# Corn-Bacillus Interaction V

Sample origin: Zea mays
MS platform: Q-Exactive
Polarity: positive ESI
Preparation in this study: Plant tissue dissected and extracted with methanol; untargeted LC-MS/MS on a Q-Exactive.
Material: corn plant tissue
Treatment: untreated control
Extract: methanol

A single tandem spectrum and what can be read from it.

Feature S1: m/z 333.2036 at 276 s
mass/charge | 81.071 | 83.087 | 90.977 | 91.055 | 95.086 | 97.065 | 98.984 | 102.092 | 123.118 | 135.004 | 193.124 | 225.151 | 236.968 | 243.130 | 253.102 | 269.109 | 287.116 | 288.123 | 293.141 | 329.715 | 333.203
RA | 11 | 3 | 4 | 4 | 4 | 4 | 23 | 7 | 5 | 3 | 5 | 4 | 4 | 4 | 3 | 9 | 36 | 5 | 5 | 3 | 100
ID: Best ion formula, uncertain: C18H30NaO4+. A better scan would help confirm this.
